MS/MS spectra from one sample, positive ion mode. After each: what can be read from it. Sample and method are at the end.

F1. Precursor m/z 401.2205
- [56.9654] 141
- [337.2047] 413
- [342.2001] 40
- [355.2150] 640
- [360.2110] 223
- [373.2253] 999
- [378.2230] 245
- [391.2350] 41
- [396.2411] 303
Neutral losses: CH2O2 to 355.2150, CH2O2 + H2O to 337.2047. No confident formula. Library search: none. Eluted at 357 s.

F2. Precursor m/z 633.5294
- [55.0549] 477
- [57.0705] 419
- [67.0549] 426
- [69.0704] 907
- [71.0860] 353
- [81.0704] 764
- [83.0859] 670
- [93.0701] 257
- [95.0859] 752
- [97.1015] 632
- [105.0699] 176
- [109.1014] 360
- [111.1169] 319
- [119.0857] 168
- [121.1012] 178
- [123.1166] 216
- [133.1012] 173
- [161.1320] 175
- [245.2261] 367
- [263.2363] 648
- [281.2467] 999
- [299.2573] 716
Assigned ions: 81.0704 C6H9+, 69.0704 C5H9+. Ion formula C36H73O8+; adduct and structure open. Eluted at 357 s.

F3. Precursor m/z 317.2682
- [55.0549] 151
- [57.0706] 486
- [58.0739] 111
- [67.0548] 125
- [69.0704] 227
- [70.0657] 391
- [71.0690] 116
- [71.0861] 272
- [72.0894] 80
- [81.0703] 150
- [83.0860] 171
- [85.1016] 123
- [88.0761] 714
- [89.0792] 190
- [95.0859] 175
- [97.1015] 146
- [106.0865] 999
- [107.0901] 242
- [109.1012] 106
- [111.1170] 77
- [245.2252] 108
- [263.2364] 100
Neutral losses: 3 H2O to 263.2364. By mass alone: 106.0865 C4H12NO2+, 88.0761 C4H10NO+, 71.0861 C5H11+, 70.0657 C4H8N+, 57.0706 C4H9+. Often a marker: 70.0657 (proline immonium); isomers are possible. No confident formula. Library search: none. Eluted at 359 s.

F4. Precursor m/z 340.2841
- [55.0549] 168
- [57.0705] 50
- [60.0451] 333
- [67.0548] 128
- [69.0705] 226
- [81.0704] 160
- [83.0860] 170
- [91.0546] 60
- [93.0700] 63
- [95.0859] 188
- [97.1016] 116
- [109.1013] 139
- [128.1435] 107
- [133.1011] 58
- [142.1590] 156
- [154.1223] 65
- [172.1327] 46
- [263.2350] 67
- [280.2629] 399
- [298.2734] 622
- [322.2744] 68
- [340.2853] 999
Neutral losses: H2O to 322.2744, C2H2O to 298.2734, C2H4O2 to 280.2629. Ion C20H38NO3+, likely [M+H]+ of C20H37NO3; structure open. Likely class: Fatty Acyls. Eluted at 360 s.

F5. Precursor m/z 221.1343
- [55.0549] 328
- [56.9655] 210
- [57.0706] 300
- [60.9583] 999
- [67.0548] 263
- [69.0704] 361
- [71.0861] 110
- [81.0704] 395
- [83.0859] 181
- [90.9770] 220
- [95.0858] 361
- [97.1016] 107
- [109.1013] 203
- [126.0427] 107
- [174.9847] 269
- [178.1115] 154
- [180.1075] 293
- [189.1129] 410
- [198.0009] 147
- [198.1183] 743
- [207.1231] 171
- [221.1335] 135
By mass alone: 109.1013 C8H13+, 95.0858 C7H11+, 83.0859 C6H11+, 69.0704 C5H9+, 57.0706 C4H9+. No confident formula. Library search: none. Eluted at 360 s.

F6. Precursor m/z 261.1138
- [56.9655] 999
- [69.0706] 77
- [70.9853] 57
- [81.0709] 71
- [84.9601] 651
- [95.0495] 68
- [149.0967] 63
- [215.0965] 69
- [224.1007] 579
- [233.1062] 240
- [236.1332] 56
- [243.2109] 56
By mass alone: 149.0967 C10H13O+, 95.0495 C6H7O+, 69.0706 C5H9+. No confident formula. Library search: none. Eluted at 361 s.

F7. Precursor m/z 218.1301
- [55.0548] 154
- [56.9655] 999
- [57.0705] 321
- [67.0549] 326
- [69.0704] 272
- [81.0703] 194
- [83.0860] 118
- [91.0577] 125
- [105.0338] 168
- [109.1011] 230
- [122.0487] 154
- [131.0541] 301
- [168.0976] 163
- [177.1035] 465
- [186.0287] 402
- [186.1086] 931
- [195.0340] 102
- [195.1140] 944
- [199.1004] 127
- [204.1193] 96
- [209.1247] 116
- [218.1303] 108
By mass alone: 109.1011 C8H13+, 81.0703 C6H9+, 69.0704 C5H9+, 67.0549 C5H7+, 57.0705 C4H9+. No confident formula. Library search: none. Eluted at 362 s.

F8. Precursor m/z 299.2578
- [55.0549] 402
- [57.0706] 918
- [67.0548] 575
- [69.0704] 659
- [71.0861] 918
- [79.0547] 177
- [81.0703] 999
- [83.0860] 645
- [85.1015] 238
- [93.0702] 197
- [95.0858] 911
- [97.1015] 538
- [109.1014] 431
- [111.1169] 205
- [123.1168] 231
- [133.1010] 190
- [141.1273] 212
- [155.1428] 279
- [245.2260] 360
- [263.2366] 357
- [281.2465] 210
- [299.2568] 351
Neutral losses: 2 H2O to 263.2366, 3 H2O to 245.2260. Ion C18H35O3+, likely [M+H]+ of C18H34O3; structure open. Eluted at 365 s.
Structure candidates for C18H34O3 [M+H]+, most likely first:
0.30 9-Oxooctadecanoic acid, CCCCCCCCCC(=O)CCCCCCCC(=O)O
0.05 10-Oxooctadecanoic acid, CCCCCCCCC(=O)CCCCCCCCC(=O)O
0.04 FA 18:1+1O, CCCCCCCCC1OC1CCCCCCCC(=O)O
0.61 something else

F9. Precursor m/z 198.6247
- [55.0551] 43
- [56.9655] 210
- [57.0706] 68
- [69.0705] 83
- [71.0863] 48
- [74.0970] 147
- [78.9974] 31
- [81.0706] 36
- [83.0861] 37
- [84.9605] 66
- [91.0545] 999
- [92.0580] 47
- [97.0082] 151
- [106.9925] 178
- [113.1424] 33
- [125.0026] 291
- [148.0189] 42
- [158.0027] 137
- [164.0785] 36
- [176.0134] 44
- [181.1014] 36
No confident formula. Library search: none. Eluted at 366 s.

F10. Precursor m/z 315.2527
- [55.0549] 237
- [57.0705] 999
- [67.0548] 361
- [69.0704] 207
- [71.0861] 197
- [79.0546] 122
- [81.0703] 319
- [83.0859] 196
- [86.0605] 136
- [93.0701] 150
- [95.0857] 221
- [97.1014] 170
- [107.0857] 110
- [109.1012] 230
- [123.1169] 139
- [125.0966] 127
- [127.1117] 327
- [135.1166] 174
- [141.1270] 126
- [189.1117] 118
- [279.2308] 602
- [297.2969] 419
Peaks explained: 127.1117 C8H15O+, 81.0703 C6H9+, 67.0548 C5H7+, 57.0705 C4H9+. A weak lead: FA 18:1;O2, C18H34O4, [M+H]+. Eluted at 367 s.

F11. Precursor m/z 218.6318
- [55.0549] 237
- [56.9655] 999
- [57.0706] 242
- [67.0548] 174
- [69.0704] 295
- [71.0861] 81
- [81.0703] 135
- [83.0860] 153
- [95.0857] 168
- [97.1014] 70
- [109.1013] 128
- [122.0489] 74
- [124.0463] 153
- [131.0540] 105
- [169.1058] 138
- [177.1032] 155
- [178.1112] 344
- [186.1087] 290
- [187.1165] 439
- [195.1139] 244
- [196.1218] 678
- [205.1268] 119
No confident formula. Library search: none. Eluted at 367 s.

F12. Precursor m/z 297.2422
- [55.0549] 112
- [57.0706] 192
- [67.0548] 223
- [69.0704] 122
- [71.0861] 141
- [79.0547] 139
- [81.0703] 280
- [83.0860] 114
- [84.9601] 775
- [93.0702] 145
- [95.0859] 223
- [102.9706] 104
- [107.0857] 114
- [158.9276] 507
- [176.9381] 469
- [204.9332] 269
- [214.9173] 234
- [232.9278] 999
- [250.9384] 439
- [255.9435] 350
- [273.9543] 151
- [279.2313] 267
Neutral losses: H2O to 279.2313. Ion formula C18H33O3+; adduct and structure open. Another ion of the same compound would help confirm this. Some main peaks are unassigned, so the spectrum may be mixed. Eluted at 368 s.

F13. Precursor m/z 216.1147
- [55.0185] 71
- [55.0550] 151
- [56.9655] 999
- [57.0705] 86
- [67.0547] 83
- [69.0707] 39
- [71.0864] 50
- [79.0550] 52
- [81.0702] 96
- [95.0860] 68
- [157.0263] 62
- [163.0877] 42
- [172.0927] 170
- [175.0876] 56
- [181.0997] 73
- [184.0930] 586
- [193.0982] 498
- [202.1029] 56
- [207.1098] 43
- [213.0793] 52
By mass alone: 95.0860 C7H11+, 81.0702 C6H9+, 67.0547 C5H7+, 57.0705 C4H9+, 55.0185 C3H3O+. No confident formula. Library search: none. Eluted at 370 s.

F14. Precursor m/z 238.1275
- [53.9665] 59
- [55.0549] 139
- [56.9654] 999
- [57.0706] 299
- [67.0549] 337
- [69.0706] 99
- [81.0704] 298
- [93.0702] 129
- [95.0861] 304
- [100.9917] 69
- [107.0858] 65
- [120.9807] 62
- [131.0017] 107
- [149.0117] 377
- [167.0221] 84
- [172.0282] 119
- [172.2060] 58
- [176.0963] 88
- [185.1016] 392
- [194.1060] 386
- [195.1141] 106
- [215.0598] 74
By mass alone: 95.0861 C7H11+, 93.0702 C7H9+, 81.0704 C6H9+, 67.0549 C5H7+, 55.0549 C4H7+. No confident formula. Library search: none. Eluted at 380 s.

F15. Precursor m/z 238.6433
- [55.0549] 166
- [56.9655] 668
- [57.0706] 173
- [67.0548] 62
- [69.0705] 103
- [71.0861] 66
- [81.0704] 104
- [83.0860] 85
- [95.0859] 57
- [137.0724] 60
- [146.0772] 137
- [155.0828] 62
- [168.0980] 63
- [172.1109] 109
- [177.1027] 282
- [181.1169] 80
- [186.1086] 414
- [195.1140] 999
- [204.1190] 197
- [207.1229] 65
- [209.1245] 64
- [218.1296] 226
No confident formula. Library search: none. Eluted at 385 s.

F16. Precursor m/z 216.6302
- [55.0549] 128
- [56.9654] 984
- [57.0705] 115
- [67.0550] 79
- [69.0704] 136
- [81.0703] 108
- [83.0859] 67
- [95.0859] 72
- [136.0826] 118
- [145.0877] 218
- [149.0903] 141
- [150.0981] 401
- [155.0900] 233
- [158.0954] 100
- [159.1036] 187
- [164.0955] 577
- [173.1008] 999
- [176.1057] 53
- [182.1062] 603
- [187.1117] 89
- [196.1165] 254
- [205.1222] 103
No confident formula. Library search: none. Eluted at 389 s.

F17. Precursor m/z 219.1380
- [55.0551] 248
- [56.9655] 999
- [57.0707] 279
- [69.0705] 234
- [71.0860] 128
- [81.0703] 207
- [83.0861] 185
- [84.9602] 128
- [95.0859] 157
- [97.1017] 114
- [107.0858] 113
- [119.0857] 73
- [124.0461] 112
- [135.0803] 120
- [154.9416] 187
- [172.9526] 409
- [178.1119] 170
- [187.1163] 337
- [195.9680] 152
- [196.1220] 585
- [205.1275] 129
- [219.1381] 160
Fragments: 57.0707 C4H9+, 55.0551 C4H7+. Ion C14H19O2+, likely [M+H]+ of C14H18O2; structure open. Some main peaks are unassigned, so the spectrum may be mixed. Eluted at 392 s.

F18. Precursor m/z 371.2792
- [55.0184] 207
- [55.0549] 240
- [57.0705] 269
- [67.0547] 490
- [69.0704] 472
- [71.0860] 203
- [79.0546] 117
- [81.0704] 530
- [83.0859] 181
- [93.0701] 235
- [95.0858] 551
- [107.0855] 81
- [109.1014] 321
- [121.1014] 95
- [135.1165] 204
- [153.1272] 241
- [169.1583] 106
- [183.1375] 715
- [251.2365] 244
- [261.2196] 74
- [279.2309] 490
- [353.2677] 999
Assigned ions: 183.1375 C11H19O2+, 95.0858 C7H11+, 81.0704 C6H9+, 67.0547 C5H7+. Ion formula C21H39O5+; adduct and structure open. Eluted at 394 s.

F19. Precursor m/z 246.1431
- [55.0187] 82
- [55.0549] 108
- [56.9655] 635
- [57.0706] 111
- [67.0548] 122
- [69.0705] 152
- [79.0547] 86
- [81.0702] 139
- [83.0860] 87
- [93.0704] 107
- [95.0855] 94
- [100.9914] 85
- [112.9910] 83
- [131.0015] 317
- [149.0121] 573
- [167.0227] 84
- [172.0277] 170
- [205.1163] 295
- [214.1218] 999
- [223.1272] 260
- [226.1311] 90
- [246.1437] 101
No confident formula. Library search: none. Eluted at 396 s.

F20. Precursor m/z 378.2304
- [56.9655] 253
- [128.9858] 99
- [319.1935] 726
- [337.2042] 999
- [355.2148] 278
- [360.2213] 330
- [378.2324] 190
Neutral losses: H2O to 360.2213. Formula candidates: C18H36NO5S+ (score 0.84, explains 62%); C21H33ClN3O+ (score 0.16, explains 60%). The first would be C18H35NO5S as [M+H]+. Under C18H36NO5S+: main product ions: 360.2213 C18H34NO4S+, 337.2042 C16H33O5S+, 319.1935 C16H31O4S+. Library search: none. Eluted at 399 s.

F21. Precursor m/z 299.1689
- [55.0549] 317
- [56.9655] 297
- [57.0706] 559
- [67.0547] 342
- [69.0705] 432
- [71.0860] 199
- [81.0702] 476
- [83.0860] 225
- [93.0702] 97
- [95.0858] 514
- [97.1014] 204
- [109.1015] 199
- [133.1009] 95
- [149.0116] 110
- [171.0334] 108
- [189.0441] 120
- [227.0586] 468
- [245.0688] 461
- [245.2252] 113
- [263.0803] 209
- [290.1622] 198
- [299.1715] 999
By mass alone: 95.0858 C7H11+, 81.0702 C6H9+, 69.0705 C5H9+, 67.0547 C5H7+, 57.0706 C4H9+. Formula candidates: C12H27O8+ (score 0.13, explains 59%). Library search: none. Eluted at 401 s.

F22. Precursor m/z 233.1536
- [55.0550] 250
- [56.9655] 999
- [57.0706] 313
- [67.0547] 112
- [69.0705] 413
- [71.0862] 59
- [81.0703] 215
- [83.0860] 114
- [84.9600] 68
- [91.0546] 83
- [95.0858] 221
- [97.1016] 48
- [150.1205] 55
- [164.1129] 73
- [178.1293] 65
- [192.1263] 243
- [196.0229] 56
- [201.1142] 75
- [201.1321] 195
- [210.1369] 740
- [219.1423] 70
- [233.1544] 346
Fragments: 69.0705 C5H9+, 57.0706 C4H9+, 55.0550 C4H7+. Ion formula C15H21O2+; adduct and structure open. Eluted at 402 s.

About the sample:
Mass spectrometer: Q Exactive Plus
Preparation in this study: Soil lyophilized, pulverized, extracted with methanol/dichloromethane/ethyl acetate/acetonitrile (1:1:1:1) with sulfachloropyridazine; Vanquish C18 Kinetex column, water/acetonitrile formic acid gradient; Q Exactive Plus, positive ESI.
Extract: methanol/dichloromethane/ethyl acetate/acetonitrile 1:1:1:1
State: CA
Method: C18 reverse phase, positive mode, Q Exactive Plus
Setting: city: Ladera Ranch
Material: backyard soil
Data set: Universtiy of Oklahoma USA soils 2019
